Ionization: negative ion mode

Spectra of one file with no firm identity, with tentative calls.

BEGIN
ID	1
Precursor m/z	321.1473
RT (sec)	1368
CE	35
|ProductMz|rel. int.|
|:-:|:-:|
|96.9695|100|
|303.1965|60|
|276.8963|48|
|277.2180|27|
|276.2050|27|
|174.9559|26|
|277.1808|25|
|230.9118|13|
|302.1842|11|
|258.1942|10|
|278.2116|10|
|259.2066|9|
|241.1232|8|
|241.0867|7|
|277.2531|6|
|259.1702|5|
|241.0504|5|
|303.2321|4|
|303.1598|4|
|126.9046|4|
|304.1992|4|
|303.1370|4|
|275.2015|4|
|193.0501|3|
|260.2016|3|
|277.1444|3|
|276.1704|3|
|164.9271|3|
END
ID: Likely formula C14H27O6P ([M-H]-, ion C14H26O6P-). Some main peaks are unassigned, so the spectrum may be mixed.

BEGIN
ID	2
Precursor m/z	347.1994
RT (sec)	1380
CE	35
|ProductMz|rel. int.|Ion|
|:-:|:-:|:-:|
|311.2224|100|C18H31O4- (loss of HCl)|
|312.2258|14||
|303.1964|4||
|280.9827|3||
|199.1700|3||
|329.1765|2||
END
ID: Best ion formula, uncertain: C18H32ClO4-. (p = 0.69)

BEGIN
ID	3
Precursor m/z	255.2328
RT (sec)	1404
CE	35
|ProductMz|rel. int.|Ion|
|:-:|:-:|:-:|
|237.2222|100|C16H29O- (loss of H2O)|
|255.2328|71|precursor|
|175.0760|10||
|175.0396|10||
|211.1699|6|C13H23O2- (loss of C3H8)|
|237.1490|4||
|183.0815|4||
END
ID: Best ion formula, uncertain: C16H31O2-. (p = 0.77)

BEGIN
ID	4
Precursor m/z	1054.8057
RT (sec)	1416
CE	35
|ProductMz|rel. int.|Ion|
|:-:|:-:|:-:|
|744.5540|100|C41H79NO8P-|
|745.5577|22||
|743.5421|9||
|995.7294|6|C57H104O11P- (loss of C3H9N)|
|742.5396|3||
|295.2293|2||
END
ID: Best ion formula, uncertain: C60H113NO11P-. (p = 0.57)

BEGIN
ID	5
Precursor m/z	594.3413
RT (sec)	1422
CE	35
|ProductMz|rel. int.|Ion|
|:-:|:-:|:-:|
|480.3093|100|C23H47NO7P-|
|535.2673|89|C25H44O10P- (loss of C3H9N)|
|255.2333|50|C16H31O2-|
|575.4669|22||
|536.2709|18||
|481.3129|16||
|576.4709|12||
|505.3296|9|C26H50O7P- (loss of C2H3NO3)|
|462.2990|8|C23H45NO6P-|
|256.2366|6||
|577.4812|4||
|435.2521|3||
|557.4561|2||
|523.3391|2||
END
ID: Tentatively the lipid PC 20:1;O2 (C28H54NO10P, [M-H]-). (p = 0.63)

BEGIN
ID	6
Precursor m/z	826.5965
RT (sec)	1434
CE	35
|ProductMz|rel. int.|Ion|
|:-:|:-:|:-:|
|492.3459|100|C25H51NO6P-|
|319.2284|40|C20H31O3-|
|493.3492|15||
|301.2179|12|C20H29O2-|
|257.2282|6|C19H29-|
|320.2318|5||
|767.5236|3||
|490.3304|2||
END
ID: Likely the lipid PC O-36:4 (C44H82NO7P, [M+CH3COO]-). (p = 0.76)

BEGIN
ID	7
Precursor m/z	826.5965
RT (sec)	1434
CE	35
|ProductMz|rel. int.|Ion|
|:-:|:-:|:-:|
|492.3461|100|C25H51NO6P-|
|319.2287|39|C20H31O3-|
|493.3496|16||
|301.2183|12|C20H29O2-|
|320.2323|6||
|257.2285|6||
|767.5231|3||
|491.3345|2||
|490.3309|2||
END
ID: Likely the lipid PC O-36:4 (C44H82NO7P, [M+CH3COO]-). (p = 0.76)

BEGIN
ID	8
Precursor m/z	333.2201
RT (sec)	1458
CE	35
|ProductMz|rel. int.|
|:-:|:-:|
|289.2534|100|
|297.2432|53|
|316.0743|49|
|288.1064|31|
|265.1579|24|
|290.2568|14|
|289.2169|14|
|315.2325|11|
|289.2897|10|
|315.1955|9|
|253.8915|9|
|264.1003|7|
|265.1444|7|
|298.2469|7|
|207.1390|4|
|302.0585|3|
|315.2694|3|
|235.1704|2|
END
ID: Ion formula C18H34ClO3-; adduct and structure open. This scan alone may not settle the call. Some main peaks are unassigned, so the spectrum may be mixed.

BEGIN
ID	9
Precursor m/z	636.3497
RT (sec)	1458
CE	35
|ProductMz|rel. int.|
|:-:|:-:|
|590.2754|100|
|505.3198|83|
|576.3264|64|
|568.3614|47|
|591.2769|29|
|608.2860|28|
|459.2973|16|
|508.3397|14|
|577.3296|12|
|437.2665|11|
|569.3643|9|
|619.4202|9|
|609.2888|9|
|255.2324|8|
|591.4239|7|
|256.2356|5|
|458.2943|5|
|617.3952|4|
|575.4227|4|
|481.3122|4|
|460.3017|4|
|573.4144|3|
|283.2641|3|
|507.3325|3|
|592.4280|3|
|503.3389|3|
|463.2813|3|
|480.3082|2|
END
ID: Best ion formula, uncertain: C28H56NNaO11P-. Another ion of the same compound would help confirm this.

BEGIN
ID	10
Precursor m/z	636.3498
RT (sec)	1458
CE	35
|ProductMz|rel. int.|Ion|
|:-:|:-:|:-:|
|576.3270|100|C26H52NNaO9P- (loss of C2H4O2)|
|568.3615|71|C27H55NO9P- (loss of CHNaO2)|
|508.3409|20|C25H51NO7P-|
|437.2675|19||
|459.2983|19|C27H41NO5-•|
|577.3298|19||
|561.4881|14||
|505.3202|14||
|569.3657|14||
|605.6072|9||
|619.4215|8||
|592.0367|8||
|591.0336|7||
|463.2824|7|C23H44O7P-|
|562.4929|7||
|458.2944|6||
|378.3748|6|C25H48NO-|
|460.3026|5||
|617.4030|5||
|379.3777|5||
|576.3662|5||
|522.3555|5||
|256.2372|4||
|543.4772|4||
|603.5902|4||
|283.2644|4||
|509.3440|4||
|591.4271|4||
END
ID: Best ion formula, uncertain: C28H56NNaO11P-. Another ion of the same compound would help confirm this. (p = 0.78)

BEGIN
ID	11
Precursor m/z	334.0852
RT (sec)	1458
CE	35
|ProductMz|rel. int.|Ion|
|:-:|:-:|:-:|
|316.0742|100|C17H15ClNO3- (loss of H2O)|
|317.0777|13||
|302.0586|9|C16H13ClNO3- (loss of CH4O)|
|334.0848|8|precursor|
|289.2534|8||
|299.0715|6||
|260.0117|4|C13H7ClNO3- (loss of C4H10O)|
|230.0137|4||
|285.0683|4||
|288.1066|3||
|319.0613|3||
|271.0529|3||
|313.2566|3||
|286.0759|2||
|304.0867|2||
|290.2573|2||
END
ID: Best ion formula, uncertain: C17H17ClNO4-. (p = 0.64)

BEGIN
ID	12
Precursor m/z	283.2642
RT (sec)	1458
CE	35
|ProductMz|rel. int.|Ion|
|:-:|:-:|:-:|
|283.2641|100|precursor|
|265.2535|31|C18H33O- (loss of H2O)|
|255.1136|15||
|241.0980|5||
|266.9635|4||
|265.1811|4||
|239.2013|2|C15H27O2- (loss of C3H8)|
|240.0902|2||
|265.2179|2||
|268.0865|1||
|239.2378|1||
|203.0710|1||
|221.1907|1||
END
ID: Likely formula C18H36O2 ([M-H]-, ion C18H35O2-). Likely class: Fatty Acyls. (p = 0.98).
Possible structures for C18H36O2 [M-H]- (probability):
stearic acid, CCCCCCCCCCCCCCCCCC(=O)O, p=28%
none of these, p=72%

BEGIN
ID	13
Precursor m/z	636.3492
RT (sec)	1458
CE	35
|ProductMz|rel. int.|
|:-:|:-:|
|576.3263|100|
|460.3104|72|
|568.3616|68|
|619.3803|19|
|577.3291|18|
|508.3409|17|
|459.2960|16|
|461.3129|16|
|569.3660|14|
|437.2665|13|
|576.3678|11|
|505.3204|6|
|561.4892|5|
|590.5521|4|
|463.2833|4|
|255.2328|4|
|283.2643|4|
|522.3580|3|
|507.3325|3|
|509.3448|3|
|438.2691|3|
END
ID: Best ion formula, uncertain: C28H56NNaO11P-. Another ion of the same compound would help confirm this.

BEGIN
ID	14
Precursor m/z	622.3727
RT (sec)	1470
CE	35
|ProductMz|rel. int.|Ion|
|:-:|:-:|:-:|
|508.3406|100|C25H51NO7P-|
|563.2985|92|C27H48O10P- (loss of C3H9N)|
|283.2646|57|C18H35O2-|
|509.3440|20||
|564.3021|19||
|284.2681|8||
|490.3302|7|C25H49NO6P-|
|605.4401|6||
|603.4234|5||
|315.2542|4||
|463.2833|4||
|590.3450|2||
END
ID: Tentatively the lipid PC 22:1;O2 (C30H58NO10P, [M-H]-). (p = 0.86)

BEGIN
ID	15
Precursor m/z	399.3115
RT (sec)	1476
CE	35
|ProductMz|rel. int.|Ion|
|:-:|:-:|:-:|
|297.2432|100|C18H33O3-|
|298.2465|12||
|269.2120|4||
|315.2538|4||
END
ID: Best ion formula, uncertain: C23H43O5-. (p = 0.78)

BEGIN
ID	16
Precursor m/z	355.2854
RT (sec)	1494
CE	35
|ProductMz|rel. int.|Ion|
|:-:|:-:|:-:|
|283.2641|100|C18H35O2- (loss of C3H4O2)|
|337.2739|25|C21H37O3- (loss of H2O)|
|284.2675|15||
|293.2848|10|C20H37O- (loss of CH2O3)|
|336.2626|6||
|311.2589|5|C19H35O3- (loss of C2H4O)|
|292.2726|4||
|299.0798|4||
|338.2785|4||
|194.0821|4||
|311.2383|3||
|340.1188|2||
END
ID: Likely formula C21H40O4 ([M-H]-, ion C21H39O4-). (p = 0.86).
Possible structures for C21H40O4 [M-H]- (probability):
FAHFA 18:0/3:0, CCCCCCCCCCCCCCCCCC(=O)OC(C)C(=O)O, p=17%
Japanic acid, O=C(O)CCCCCCCCCCCCCCCCCCCC(=O)O, p=7%
3-octadecanoyloxypropanoic acid, CCCCCCCCCCCCCCCCCC(=O)OCCC(=O)O, p=6%
none of these, p=70%

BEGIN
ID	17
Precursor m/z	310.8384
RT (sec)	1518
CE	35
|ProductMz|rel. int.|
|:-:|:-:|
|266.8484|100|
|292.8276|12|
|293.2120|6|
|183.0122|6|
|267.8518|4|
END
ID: Reads as inorganic or metal-containing ion. (p = 0.80)

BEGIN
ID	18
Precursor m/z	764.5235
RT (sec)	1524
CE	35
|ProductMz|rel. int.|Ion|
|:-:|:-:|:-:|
|319.2276|100|C20H31O3-|
|462.2985|57|C23H45NO6P-|
|303.2327|39|C20H31O2-|
|345.2432|26|C22H33O3-|
|436.2828|14|C21H43NO6P-|
|320.2310|13||
|301.2171|12|C20H29O2-|
|281.2484|11|C18H33O2-|
|444.2881|9|C23H43NO5P-|
|329.2492|9|C22H33O2-|
|463.3016|8||
|721.5401|8||
|478.2933|7|C23H45NO7P-|
|327.2327|7|C22H31O2-|
|304.2360|6||
|257.2273|6|C19H29-|
|255.2329|4||
|346.2466|3||
|283.2434|3||
|317.2119|3||
|703.5333|3||
|437.2872|3||
|259.2428|3||
|747.5204|2||
|343.2273|2||
|499.3639|2||
|717.5692|2||
|452.2781|2||
END
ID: Likely the lipid PE O-38:6;O (C43H76NO8P, [M-H]-). (p = 0.86)

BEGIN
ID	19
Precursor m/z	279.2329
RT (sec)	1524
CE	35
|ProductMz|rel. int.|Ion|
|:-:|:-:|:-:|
|261.2222|100|C18H29O- (loss of H2O)|
|234.9260|33||
|279.2327|29|precursor|
|260.9053|26||
|199.1125|17||
|96.9599|8||
|234.1577|6||
|259.2064|5||
|262.2254|4||
|243.2115|4||
|134.0370|3||
|135.0402|3||
|235.2064|2||
END
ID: Best ion formula, uncertain: C18H31O2-. (p = 0.79)
